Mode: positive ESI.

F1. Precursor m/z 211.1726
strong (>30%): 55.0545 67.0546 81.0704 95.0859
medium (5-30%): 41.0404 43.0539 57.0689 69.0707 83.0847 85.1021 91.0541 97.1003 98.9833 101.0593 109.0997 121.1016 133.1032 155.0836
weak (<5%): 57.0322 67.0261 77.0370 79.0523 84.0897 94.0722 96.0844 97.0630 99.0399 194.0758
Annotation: Unknown. tR 1.6 min.

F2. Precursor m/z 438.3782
strong (>30%): 45.0331 [C2H5O+] 89.0596 114.0676 133.0873 239.1509 325.3244
medium (5-30%): 97.0627 151.0918 177.1077 195.1168 227.1964 229.1866 240.1458 281.1425 312.8963 317.2167 380.2357
weak (<5%): 45.0602 89.0963 159.0786 239.8390 241.2291 255.1266 359.1617 393.3185 411.3972
Annotation: Tentative composition C23H52NO6+. tR 4.1 min.

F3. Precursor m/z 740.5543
strong (>30%): 184.0706 313.2706 740.5536 [precursor]
medium (5-30%): 249.2508 361.2751 [C23H37O3+] 362.2736 435.3383 527.3683 599.4989 599.5355 [C38H72NaO3+] 600.6260 635.3670 687.4941
weak (<5%): 184.1231 313.3181 378.2714 527.4398 538.1237 687.5430
Annotation: Tentative composition C40H80NNaO7P+. Class: Glycerophospholipids. This ion alone may not settle the call. tR 3.9 min.

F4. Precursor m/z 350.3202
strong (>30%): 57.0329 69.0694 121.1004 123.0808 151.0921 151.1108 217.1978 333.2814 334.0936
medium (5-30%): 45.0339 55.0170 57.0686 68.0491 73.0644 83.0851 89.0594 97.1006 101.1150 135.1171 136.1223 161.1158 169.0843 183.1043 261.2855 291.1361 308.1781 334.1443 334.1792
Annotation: Small ions: 135.1171 C10H15+, 123.0808 C8H11O+, 97.1006 C7H13+, 89.0594 C4H9O2+, 83.0851 C6H11+, 69.0694 C5H9+, 68.0491 C4H6N+, 57.0686 C4H9+, 57.0329 C3H5O+, 55.0170 C3H3O+, 45.0339 C2H5O+. Often a marker: 89.0594 (polyethylene glycol unit); isomers are possible. tR 3.2 min.

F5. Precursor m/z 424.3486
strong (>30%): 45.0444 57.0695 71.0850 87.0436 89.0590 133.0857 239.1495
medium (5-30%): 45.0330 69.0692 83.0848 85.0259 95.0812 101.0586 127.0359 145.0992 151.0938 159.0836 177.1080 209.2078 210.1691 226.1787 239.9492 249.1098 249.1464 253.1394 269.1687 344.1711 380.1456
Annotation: Small ions: 89.0590 C4H9O2+, 87.0436 C4H7O2+, 83.0848 C6H11+, 71.0850 C5H11+, 69.0692 C5H9+, 57.0695 C4H9+, 45.0330 C2H5O+. Often a marker: 89.0590 (polyethylene glycol unit); isomers are possible. tR 3.2 min.

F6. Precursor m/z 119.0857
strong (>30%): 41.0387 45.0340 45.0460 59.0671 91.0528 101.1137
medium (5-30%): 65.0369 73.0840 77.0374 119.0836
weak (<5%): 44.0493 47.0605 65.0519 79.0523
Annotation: Ion formula C9H11+; adduct and structure open. tR 3.3 min.

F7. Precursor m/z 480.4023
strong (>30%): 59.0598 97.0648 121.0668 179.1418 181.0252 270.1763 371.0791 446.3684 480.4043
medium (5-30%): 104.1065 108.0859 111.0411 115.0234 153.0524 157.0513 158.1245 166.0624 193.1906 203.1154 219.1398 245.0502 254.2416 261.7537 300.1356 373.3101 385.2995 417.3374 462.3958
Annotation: Small ions: 104.1065 C5H14NO+, 59.0598 C2H7N2+. Often a marker: 104.1065 (choline); isomers are possible. tR 2.7 min.

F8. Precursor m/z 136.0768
strong (>30%): 53.0382 [C4H5+ loss of C4H5NO] 55.0416 65.0366 80.0491 [C5H6N+ loss of C3H4O] 81.0508 91.0534 [C7H7+ loss of CH3NO] 108.0625 108.0802 [C7H10N+ loss of CO] 109.0659
medium (5-30%): 67.0539 [C5H7+ loss of C3H3NO] 79.0520 81.0002 92.0599 93.0579
weak (<5%): 91.0934
Annotation: Tentative composition C8H10NO+. The call may need more than this one scan. tR 1.4 min.

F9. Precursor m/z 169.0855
strong (>30%): 43.0189 [C2H3O+] 43.0551 [C3H7+] 54.0463 57.0690 [C4H9+] 67.0545 [C5H7+] 79.0379 [C2H7O3+ loss of C7H6] 81.0715 111.0436 [C6H7O2+ loss of C3H6O] 123.0800 [C8H11O+ loss of CH2O2]
medium (5-30%): 58.0632 69.0333 [C4H5O+] 79.0520 85.0269 91.0504 109.0654 [C7H9O+ loss of C2H4O2] 109.0999 124.0531 126.1248
weak (<5%): 54.0704 67.0998 81.1086
Annotation: C9H13O3+; most likely C9H12O3 as [M+H]+. No structure assigned. tR 2.9 min.
Candidates for C9H12O3 [M+H]+, with the chance of each: 2-(3-oxobutyl)cyclopentane-1,3-dione, CC(=O)CCC1C(=O)CCC1=O, p=8%; Epoxyoxophorone, CC1(C)CC(=O)C2OC2(C)C1=O, p=6%; 3-methyl-2-(3-oxobutyl)-2H-furan-5-one, CC(=O)CCC1OC(=O)C=C1C, p=6%; CC(=O)CCC1=C(C)COC1=O (in silico), p=4%; 3,5-dimethyl-5-(2-oxopropyl)furan-2-one, CC(=O)CC1(C)C=C(C)C(=O)O1, p=3%; not listed, p=73%

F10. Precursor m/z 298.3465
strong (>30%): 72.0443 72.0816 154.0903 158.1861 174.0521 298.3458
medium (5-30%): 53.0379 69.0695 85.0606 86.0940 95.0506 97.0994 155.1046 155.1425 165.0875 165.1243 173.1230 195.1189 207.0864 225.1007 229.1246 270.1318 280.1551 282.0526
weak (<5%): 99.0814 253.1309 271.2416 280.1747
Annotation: Tentative composition C20H44N+. Much of the strong signal is not assigned to this ion. tR 1.5 min.

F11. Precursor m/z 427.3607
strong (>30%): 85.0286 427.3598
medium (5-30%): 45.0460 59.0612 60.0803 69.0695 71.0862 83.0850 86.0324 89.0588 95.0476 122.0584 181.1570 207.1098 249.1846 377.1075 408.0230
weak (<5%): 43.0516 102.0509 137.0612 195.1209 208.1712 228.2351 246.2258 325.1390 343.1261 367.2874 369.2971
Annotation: Small ions: 89.0588 C4H9O2+, 85.0286 C4H5O2+, 83.0850 C6H11+, 71.0862 C5H11+, 69.0695 C5H9+, 60.0803 C3H10N+, 59.0612 C2H7N2+. Often a marker: 89.0588 (polyethylene glycol unit), 85.0286 (the acylcarnitine marker); isomers are possible. tR 3.1 min.

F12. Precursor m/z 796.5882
strong (>30%): 184.0735 [C5H15NO4P+]
medium (5-30%): 124.9989 [C2H6O4P+] 162.9569 185.0708 737.4434
weak (<5%): 134.1180 [C6H16NO2+] 184.1327 407.3107 611.5355 656.5640 699.6169 737.2036 738.4711 779.5940
Annotation: Tentative composition C45H83NO8P+. tR 3.9 min.

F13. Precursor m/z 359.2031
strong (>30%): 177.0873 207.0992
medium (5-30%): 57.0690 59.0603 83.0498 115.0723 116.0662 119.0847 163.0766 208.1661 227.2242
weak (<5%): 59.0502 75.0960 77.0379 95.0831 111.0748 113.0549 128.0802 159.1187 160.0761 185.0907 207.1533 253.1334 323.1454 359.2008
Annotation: Small ions: 83.0498 C5H7O+, 59.0603 C2H7N2+, 57.0690 C4H9+. tR 1.9 min.

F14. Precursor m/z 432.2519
strong (>30%): 119.0855 [C9H11+] 135.0801 [C9H11O+]
medium (5-30%): 43.0171 [C2H3O+] 45.0339 [C2H5O+] 57.0702 [C4H9+] 59.0595 71.0846 [C5H11+] 71.0970 81.0330 [C5H5O+] 83.0481 [C5H7O+] 85.1008 [C6H13+] 89.0592 100.1115 [C6H14N+] 107.0845 [C8H11+] 120.0886 133.0860 147.0631 154.0980 [C7H17KN+] 177.1046 [C10H18K+] 226.1409 379.1695 380.2909 415.2068 415.2363 416.0754 416.2112
weak (<5%): 229.1943 [C17H25+] 348.1143
Annotation: Tentative composition C23H39KNO4+. tR 1.8 min.

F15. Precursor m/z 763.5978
strong (>30%): 184.0732 [C5H15NO4P+] 623.5022 [C34H72O7P+] 763.5960 [precursor]
medium (5-30%): 71.0863 [C5H11+] 81.0714 185.0755 186.0755 199.1451 [C10H19N2O2+] 233.1740 [C12H25O4+] 248.2132 523.2950 706.5294 720.1541 746.5472
weak (<5%): 101.1082 184.0421 283.2575 295.1703 328.2620 337.2644 354.2843 383.2615 383.3480 393.2294 394.3212 578.5198 623.9877 624.2315
Annotation: Tentatively the lipid PC 33:1 (C41H80NO8P, [M+NH4]+). tR 4.3 min.

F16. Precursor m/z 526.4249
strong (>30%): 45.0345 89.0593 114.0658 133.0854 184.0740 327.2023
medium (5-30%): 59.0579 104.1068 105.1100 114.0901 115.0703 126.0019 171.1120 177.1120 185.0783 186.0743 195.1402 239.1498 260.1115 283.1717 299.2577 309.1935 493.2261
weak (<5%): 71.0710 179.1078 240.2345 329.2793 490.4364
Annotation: Small ions: 104.1068 C5H14NO+, 89.0593 C4H9O2+, 45.0345 C2H5O+. Often a marker: 104.1068 (choline), 89.0593 (polyethylene glycol unit); isomers are possible. tR 4.1 min.

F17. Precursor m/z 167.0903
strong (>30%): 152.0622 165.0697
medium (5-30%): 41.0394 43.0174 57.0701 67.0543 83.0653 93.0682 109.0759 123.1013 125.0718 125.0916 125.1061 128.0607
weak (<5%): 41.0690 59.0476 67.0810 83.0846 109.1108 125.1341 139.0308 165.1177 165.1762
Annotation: Precursor loses CO2 to 123.1013. Small ions: 67.0543 C5H7+, 57.0701 C4H9+, 41.0394 C3H5+. tR 1.9 min.

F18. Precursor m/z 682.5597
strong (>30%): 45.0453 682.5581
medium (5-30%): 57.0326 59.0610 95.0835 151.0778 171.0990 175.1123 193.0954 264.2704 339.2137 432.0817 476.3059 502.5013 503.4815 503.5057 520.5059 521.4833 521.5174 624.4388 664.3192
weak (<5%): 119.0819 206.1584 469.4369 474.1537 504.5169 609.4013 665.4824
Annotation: Precursor loses C6H10O5 to 520.5059. Small ions: 59.0610 C2H7N2+, 57.0326 C3H5O+. tR 1.8 min.

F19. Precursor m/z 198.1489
strong (>30%): 41.0385 [C3H5+] 43.0542 [C3H7+] 55.0534 [C4H7+] 69.0694 [C5H9+] 72.0440 [C3H6NO+] 73.0387 81.0721 83.0850 [C6H11+] 95.0862 [C7H11+] 111.0793 [C7H11O+ loss of C4H9NO] 137.1322 [C10H17+ loss of CH3NO2] 156.0678
medium (5-30%): 57.0682 72.0799 [C4H10N+] 85.0658 [C5H9O+] 87.0785 96.0881 97.0638 [C6H9O+] 114.0903 [C6H12NO+ loss of C5H8O] 145.0990 155.1575 170.0639 180.0429
weak (<5%): 55.0808 73.0731 170.9100 180.0757 182.0962
Annotation: C11H20NO2+; most likely C11H19NO2 as [M+H]+. No structure assigned. tR 1.4 min.

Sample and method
Organism or sample type: Homo sapiens
Instrument: 6545 Q-TOF LC/MS
Dose: 2 uL injection
Dataset: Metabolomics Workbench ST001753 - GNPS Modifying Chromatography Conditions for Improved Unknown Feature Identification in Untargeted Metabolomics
Tags: GNPS
